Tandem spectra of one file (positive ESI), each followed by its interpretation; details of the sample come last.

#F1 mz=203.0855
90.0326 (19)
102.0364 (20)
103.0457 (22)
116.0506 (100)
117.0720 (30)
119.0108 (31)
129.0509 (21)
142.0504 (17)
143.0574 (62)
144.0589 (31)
No confident match or formula. RT = 12.6 min

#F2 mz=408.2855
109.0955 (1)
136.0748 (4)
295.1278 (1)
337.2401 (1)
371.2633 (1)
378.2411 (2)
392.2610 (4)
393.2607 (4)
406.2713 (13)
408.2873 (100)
Candidate ion formulas, none certain: C22H38N3O4+ 0.16. RT = 12.1 min

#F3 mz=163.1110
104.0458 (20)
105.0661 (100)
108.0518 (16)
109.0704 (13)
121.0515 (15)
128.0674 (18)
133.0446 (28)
Ion formula C11H15O+; adduct and structure open. This scan alone may not settle the call. Some main peaks are unassigned, so the spectrum may be mixed. RT = 12.5 min

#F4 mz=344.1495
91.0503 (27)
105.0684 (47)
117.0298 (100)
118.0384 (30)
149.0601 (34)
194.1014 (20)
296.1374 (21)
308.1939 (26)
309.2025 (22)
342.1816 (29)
No annotation. RT = 11.5 min

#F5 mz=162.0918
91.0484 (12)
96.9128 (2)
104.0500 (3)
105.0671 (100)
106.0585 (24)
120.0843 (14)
Best ion formula, uncertain: C10H12NO+. Some main peaks are unassigned, so the spectrum may be mixed. RT = 11.2 min

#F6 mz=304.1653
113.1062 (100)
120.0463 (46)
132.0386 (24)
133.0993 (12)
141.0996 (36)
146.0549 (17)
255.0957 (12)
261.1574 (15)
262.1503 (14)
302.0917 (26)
Mass differences fit HNCO to 261.1574. By mass alone: 113.1062 C6H13N2+. RT = 11.4 min

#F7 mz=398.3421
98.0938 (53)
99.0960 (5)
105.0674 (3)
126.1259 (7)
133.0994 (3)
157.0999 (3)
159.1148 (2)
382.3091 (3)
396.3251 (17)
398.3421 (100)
Ion formula C27H44NO+; adduct and structure open. RT = 12.9 min

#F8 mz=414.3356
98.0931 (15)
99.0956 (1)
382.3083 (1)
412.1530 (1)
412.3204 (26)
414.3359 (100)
Ion formula C27H44NO2+; adduct and structure open. RT = 11.5 min

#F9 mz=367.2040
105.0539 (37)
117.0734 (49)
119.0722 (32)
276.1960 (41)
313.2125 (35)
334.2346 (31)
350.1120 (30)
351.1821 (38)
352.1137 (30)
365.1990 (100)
By mass alone: 105.0539 C4H9O3+. RT = 12.2 min

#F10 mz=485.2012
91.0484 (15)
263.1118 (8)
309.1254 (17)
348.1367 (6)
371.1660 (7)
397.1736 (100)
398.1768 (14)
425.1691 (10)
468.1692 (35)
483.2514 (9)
Best ion formula, uncertain: C24H29N4O7+. Confidence 0.51. RT = 12.5 min.
Fragment ions: 91.0484 = C2H7N2O2+; 425.1691 = C23H25N2O6+ loss of CH4N2O; 468.1692 = C24H26N3O7+ loss of NH3

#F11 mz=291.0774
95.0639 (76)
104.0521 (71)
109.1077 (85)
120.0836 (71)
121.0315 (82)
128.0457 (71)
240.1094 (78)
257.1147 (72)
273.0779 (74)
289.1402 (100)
Ion formula C17H11N2O3+; adduct and structure open. Another ion of the same compound would help confirm this. Some main peaks are unassigned, so the spectrum may be mixed. RT = 12.0 min

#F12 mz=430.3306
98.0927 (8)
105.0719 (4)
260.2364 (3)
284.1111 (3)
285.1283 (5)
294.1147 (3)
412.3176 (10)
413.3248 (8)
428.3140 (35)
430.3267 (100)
Mass differences fit H2O to 412.3176. Candidate ion formulas, none certain: C22H44N3O5+ 0.09. RT = 11.4 min

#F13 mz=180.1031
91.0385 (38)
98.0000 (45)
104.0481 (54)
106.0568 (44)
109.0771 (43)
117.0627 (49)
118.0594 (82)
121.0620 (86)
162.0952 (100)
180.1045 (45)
By mass alone: 109.0771 C6H9N2+. RT = 12.9 min

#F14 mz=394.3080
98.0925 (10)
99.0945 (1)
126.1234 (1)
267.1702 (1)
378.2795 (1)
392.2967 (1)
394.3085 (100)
Ion C27H40NO+, likely [M+H]+ of C27H39NO; structure open. RT = 12.5 min

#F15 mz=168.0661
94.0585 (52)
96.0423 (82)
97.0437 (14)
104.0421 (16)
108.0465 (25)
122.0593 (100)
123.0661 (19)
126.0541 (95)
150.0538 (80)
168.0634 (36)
Best ion formula, uncertain: C8H10NO3+. Confidence 0.53. RT = 12.0 min.
Fragment ions: 96.0423 = C5H6NO+ loss of C3H4O2; 122.0593 = C7H8NO+ loss of CH2O2; 126.0541 = C6H8NO2+ loss of C2H2O; 150.0538 = C8H8NO2+ loss of H2O; 168.0634 = C8H10NO3+ (precursor)

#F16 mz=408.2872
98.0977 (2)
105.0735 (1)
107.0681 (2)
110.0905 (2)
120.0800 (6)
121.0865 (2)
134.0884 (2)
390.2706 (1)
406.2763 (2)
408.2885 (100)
By mass alone: 107.0681 C4H11O3+, 98.0977 C6H12N+. RT = 11.2 min

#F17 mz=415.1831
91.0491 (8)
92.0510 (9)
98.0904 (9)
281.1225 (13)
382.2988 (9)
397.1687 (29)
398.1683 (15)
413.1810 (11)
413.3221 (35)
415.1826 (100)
Mass differences fit H2O to 397.1687. RT = 12.3 min

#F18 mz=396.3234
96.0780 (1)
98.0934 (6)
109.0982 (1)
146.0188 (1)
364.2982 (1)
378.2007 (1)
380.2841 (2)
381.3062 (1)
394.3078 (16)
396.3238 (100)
Best ion formula, uncertain: C27H42NO+. This scan alone may not settle the call. RT = 12.8 min

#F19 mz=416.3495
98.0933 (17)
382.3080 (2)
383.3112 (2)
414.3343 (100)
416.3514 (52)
Ion formula C27H46NO2+; adduct and structure open. RT = 11.8 min

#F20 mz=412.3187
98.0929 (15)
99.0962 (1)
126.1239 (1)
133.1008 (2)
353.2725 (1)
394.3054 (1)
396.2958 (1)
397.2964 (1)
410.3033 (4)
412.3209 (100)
Ion formula C27H42NO2+; adduct and structure open. RT = 11.3 min

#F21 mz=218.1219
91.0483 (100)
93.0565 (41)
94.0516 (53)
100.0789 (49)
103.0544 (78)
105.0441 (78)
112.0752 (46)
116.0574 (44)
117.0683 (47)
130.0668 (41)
Unassigned. RT = 11.6 min

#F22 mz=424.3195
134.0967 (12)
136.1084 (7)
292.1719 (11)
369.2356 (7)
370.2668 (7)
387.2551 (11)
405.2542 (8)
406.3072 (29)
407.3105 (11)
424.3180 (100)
Mass differences fit H2O to 406.3072. Candidate ion formulas, none certain: C23H42N3O4+ 0.20. RT = 12.4 min

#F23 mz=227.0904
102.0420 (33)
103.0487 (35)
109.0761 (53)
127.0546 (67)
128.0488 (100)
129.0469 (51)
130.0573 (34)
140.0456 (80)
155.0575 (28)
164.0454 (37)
By mass alone: 109.0761 C6H9N2+, 103.0487 C3H7N2O2+. RT = 12.4 min

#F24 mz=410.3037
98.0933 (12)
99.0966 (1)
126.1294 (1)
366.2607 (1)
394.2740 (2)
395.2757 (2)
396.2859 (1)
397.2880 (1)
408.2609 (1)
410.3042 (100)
Ion C27H40NO2+, likely [M+H]+ of C27H39NO2; structure open. RT = 11.8 min

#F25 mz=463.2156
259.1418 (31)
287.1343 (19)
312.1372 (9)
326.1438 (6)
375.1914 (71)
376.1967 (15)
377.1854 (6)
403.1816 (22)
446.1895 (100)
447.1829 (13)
Mass differences fit NH3 to 446.1895. Candidate ion formulas, none certain: C22H31N4O7+ 0.19. RT = 11.4 min

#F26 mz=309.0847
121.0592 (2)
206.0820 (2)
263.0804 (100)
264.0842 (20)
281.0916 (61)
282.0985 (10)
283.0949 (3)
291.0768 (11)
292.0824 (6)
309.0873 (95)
[M+H]+ of C17H12N2O4, probably Flazin, O=C(O)c1cc2c([nH]c3ccccc32)c(-c2ccc(CO)o2)n1. Confidence 0.74. RT = 11.9 min.
Candidates for C17H12N2O4 [M+H]+, with the chance of each: Flazin, O=C(O)c1cc2c([nH]c3ccccc32)c(-c2ccc(CO)o2)n1 74%; something else 26%
Fragment ions: 263.0804 = C16H11N2O2+ loss of CH2O2; 281.0916 = C16H13N2O3+ loss of CO; 291.0768 = C17H11N2O3+ loss of H2O; 309.0873 = C17H13N2O4+ (precursor)

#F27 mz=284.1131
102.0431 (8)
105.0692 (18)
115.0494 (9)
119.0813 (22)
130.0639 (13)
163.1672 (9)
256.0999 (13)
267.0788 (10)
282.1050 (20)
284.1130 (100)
Unassigned. RT = 11.9 min

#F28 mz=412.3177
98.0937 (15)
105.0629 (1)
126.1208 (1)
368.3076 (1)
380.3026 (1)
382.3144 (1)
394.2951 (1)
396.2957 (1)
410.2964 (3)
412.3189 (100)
Best ion formula, uncertain: C27H42NO2+. This scan alone may not settle the call. RT = 12.2 min

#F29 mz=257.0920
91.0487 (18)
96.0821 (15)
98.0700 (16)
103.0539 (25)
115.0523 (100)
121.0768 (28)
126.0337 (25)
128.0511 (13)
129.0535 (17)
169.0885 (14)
Best ion formula, uncertain: C14H13N2O3+. Confidence 0.59. RT = 11.6 min.
Fragment ions: 91.0487 = C2H7N2O2+; 103.0539 = C8H7+; 115.0523 = C9H7+; 121.0768 = C7H9N2+; 129.0535 = C6H9O3+

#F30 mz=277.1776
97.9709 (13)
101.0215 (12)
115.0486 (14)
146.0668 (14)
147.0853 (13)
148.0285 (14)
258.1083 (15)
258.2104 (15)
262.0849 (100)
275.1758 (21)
Unknown. RT = 12.8 min

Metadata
Organism: Bacillus subtilis
Acquired on: micrOTOF-Q II
Insecticidal activity class: C
Medium: A1 liquid medium
Material: bacterial culture extract
Extract: ethyl acetate
Method: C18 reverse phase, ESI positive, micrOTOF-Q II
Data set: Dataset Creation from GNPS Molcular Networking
